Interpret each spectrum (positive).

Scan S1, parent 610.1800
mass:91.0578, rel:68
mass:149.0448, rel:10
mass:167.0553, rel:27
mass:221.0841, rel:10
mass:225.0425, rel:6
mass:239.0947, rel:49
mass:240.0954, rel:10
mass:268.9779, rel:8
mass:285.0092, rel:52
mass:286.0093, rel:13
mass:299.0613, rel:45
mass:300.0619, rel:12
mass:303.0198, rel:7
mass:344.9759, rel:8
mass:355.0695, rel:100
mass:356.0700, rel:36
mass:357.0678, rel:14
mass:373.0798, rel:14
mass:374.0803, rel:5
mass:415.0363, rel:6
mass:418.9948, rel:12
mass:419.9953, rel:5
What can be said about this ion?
Likely siloxane background ion. (p = 0.95). RT = 1.8 min

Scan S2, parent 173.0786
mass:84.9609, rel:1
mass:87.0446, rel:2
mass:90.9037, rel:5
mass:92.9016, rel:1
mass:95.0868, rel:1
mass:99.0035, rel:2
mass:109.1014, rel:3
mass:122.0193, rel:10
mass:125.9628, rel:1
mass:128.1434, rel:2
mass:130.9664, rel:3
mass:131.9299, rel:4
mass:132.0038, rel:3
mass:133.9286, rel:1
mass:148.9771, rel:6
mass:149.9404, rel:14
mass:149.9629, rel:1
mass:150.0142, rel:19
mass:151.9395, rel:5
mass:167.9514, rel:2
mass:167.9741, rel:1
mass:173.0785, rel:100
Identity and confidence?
Tentative composition C6H14NaO4+. This spectrum alone may not be enough to confirm it. RT = 1.8 min

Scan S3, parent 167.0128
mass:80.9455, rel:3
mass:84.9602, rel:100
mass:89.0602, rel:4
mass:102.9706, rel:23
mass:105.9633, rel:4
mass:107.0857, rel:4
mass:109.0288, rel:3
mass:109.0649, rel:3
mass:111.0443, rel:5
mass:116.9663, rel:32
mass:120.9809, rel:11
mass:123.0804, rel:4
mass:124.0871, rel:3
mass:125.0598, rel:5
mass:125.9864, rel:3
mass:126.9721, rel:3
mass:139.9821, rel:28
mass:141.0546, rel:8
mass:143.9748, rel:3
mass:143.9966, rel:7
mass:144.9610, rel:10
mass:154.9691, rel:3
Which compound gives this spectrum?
Likely inorganic or metal-containing ion. (p = 0.80). RT = 1.8 min

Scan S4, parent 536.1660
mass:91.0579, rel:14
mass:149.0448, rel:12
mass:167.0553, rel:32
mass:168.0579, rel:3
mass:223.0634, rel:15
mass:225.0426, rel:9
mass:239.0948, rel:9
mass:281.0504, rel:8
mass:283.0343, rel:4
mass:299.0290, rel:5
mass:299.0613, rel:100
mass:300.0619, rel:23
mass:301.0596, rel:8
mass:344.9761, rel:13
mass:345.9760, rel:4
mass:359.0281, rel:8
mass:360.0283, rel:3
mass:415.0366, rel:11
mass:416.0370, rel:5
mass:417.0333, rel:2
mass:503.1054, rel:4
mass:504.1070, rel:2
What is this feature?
Likely siloxane background ion. (p = 0.95). RT = 1.8 min

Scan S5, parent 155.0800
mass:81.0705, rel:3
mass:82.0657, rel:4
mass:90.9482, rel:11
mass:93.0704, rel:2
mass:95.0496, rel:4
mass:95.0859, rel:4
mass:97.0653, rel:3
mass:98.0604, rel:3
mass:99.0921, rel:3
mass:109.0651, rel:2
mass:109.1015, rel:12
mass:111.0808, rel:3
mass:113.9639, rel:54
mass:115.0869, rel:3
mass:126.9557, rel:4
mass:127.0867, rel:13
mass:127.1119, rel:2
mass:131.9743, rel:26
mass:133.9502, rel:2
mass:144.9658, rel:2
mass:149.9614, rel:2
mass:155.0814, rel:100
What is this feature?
By mass alone: 127.0867 C6H11N2O+, 115.0869 C5H11N2O+, 111.0808 C7H11O+, 99.0921 C5H11N2+, 98.0604 C5H8NO+, 97.0653 C6H9O+, 95.0496 C6H7O+. RT = 1.8 min

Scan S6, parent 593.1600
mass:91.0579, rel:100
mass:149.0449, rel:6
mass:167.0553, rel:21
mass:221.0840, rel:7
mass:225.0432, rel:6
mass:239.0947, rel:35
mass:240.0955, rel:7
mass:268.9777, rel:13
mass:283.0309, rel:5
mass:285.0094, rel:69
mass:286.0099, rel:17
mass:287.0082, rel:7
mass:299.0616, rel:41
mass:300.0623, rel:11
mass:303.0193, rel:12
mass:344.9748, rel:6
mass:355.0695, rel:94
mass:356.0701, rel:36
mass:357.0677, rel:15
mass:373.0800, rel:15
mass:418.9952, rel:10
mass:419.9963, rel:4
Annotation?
Likely siloxane background ion. (p = 0.95). RT = 1.8 min

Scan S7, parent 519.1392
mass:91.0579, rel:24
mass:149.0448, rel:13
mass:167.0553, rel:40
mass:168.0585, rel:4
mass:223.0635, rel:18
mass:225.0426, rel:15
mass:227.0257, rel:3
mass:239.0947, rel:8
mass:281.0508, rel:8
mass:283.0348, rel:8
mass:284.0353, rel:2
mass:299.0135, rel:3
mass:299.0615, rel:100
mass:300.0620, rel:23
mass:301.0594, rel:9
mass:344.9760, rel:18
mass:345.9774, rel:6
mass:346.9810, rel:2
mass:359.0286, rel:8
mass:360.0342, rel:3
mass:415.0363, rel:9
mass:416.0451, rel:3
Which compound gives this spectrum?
Likely siloxane background ion. (p = 0.95). RT = 1.8 min

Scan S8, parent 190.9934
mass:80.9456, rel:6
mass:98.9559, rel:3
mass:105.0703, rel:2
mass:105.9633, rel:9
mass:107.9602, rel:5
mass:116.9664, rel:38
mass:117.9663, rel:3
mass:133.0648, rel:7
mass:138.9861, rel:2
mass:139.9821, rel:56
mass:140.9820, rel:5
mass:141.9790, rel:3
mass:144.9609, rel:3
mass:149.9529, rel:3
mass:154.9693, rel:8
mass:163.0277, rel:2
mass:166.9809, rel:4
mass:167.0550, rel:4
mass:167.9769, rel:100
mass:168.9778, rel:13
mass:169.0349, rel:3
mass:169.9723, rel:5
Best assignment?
Likely inorganic or metal-containing ion. (p = 0.80). RT = 1.8 min

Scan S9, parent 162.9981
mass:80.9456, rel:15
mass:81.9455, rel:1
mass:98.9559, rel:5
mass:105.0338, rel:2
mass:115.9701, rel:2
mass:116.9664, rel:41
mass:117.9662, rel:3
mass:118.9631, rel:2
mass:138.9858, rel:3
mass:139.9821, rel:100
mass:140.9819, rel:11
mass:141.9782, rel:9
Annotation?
Likely inorganic or metal-containing ion. (p = 0.80). RT = 1.9 min

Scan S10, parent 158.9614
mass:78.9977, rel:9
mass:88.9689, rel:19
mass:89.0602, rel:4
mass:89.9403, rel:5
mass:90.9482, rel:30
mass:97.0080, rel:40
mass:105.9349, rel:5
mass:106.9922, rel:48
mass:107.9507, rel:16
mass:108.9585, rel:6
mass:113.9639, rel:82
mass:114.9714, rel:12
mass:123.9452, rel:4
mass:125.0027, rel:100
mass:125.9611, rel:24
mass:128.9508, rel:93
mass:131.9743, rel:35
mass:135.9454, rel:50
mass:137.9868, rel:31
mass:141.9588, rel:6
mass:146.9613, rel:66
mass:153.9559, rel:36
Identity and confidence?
Likely inorganic or metal-containing ion. (p = 0.80). RT = 1.9 min

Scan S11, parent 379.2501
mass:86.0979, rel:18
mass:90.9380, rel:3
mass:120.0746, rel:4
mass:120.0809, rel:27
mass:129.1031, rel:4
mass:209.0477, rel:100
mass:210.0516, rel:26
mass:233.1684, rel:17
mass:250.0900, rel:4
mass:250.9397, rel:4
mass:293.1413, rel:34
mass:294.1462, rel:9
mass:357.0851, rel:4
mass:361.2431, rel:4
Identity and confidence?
By mass alone: 120.0809 C8H10N+. Often a marker: 120.0809 (phenylalanine immonium); isomers are possible. Ranked ion formulas (unconfirmed): C21H36N2O2P+ (45% of fragment height); C22H36ClN2O+ (45% of fragment height). RT = 1.9 min

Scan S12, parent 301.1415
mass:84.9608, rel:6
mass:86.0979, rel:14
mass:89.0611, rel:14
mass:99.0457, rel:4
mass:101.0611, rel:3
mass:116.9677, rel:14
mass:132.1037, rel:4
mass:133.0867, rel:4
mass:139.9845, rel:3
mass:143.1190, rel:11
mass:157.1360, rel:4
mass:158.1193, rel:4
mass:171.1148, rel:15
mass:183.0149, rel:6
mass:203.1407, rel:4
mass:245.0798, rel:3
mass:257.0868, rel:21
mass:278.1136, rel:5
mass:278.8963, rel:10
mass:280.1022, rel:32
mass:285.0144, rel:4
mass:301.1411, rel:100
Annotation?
Mass differences fit C4H8 to 245.0798. RT = 1.9 min

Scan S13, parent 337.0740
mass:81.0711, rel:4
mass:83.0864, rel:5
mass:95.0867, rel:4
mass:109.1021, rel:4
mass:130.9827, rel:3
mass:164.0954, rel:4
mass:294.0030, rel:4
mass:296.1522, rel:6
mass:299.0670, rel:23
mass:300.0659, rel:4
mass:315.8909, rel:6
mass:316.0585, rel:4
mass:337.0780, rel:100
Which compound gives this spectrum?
By mass alone: 109.1021 C8H13+, 83.0864 C6H11+. RT = 1.9 min

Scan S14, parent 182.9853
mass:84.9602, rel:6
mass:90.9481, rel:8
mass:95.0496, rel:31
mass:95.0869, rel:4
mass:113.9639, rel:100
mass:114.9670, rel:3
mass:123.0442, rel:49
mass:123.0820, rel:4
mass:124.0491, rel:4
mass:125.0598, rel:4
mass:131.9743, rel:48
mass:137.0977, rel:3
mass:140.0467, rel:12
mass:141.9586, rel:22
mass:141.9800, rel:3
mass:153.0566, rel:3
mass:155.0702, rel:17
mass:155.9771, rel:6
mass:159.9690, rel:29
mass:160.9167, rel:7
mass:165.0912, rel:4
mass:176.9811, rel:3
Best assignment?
Reads as iron adduct ion (FeC5H7N2O2+). (p = 0.78). RT = 1.9 min

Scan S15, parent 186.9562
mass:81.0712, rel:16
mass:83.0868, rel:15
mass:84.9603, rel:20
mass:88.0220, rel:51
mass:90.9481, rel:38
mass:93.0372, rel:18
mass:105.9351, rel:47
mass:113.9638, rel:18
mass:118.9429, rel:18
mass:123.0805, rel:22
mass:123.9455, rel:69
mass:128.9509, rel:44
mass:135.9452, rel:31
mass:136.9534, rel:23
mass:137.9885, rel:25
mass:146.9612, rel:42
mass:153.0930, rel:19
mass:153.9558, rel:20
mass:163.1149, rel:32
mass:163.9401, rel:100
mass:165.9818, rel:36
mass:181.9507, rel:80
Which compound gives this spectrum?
Likely inorganic or metal-containing ion. (p = 0.80). RT = 1.9 min

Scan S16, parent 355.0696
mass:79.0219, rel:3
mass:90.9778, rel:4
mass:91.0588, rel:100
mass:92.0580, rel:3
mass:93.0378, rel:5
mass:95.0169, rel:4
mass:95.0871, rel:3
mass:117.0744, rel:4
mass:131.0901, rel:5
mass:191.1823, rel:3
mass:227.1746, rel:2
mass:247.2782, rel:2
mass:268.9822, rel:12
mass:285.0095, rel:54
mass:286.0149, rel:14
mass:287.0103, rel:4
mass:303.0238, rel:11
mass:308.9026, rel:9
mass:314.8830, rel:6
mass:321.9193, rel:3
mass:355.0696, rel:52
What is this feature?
Likely siloxane background ion. (p = 0.95). RT = 1.9 min

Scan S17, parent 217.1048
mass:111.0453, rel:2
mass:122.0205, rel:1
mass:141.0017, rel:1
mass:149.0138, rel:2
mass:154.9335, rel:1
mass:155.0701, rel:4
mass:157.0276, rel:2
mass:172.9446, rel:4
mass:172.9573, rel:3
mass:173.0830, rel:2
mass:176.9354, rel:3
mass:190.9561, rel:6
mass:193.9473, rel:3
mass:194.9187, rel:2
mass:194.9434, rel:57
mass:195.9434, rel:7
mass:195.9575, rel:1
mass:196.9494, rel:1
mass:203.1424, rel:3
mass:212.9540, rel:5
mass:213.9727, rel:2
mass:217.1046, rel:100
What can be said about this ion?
Likely inorganic or metal-containing ion. A better scan would help confirm this. (p = 0.78). RT = 1.9 min

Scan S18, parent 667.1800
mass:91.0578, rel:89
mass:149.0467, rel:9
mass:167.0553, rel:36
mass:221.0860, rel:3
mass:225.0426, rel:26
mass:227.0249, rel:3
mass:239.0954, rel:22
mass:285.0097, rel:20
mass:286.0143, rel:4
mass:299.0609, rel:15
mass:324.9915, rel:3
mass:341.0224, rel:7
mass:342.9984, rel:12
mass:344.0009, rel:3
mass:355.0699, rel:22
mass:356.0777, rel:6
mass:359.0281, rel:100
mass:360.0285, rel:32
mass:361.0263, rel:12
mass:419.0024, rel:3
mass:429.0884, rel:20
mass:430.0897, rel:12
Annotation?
Likely siloxane background ion. (p = 0.95). RT = 1.9 min

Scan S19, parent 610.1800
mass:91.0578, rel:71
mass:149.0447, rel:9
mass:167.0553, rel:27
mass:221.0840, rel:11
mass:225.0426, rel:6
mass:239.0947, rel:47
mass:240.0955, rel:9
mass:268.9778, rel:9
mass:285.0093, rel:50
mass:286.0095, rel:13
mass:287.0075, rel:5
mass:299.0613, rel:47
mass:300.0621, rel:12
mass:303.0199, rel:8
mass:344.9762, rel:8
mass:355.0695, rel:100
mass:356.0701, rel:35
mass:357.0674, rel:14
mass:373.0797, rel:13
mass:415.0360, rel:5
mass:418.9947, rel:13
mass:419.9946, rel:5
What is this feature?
Likely siloxane background ion. (p = 0.95). RT = 1.9 min

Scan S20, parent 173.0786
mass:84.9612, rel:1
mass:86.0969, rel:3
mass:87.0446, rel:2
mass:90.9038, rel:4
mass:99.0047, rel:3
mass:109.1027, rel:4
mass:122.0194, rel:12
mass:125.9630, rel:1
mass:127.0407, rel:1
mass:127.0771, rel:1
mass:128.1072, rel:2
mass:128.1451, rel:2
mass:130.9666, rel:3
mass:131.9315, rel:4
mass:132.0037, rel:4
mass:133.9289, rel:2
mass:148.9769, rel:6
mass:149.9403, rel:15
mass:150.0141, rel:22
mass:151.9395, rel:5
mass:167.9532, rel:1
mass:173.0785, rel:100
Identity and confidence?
Not annotated. RT = 1.9 min

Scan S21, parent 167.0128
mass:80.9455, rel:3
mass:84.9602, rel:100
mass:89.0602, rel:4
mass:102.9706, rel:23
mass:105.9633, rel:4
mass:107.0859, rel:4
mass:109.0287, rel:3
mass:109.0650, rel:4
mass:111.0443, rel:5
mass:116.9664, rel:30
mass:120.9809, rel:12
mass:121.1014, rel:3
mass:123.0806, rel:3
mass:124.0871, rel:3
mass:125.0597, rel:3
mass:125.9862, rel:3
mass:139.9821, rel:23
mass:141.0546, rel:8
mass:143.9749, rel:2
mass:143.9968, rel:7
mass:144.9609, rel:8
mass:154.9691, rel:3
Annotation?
Likely inorganic or metal-containing ion. (p = 0.80). RT = 1.9 min

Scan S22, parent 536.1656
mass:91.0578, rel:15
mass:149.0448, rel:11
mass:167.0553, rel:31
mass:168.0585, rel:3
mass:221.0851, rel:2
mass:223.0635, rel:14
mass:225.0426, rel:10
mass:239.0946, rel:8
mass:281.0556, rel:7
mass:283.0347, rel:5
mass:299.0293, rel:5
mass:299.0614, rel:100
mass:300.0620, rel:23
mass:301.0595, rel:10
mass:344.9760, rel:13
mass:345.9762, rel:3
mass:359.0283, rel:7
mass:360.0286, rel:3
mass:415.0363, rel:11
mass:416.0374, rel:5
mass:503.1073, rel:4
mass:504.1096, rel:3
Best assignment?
Likely siloxane background ion. (p = 0.95). RT = 1.9 min

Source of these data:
Study organism: Homo sapiens
Instrument: Q Exactive
Preparation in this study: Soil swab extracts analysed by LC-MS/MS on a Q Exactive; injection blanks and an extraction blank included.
Sample: setting: pine forest; time: 0 days since placement; treatment: corpse decomposition; material: soil beneath corpse left hip; health: pre rupture
Data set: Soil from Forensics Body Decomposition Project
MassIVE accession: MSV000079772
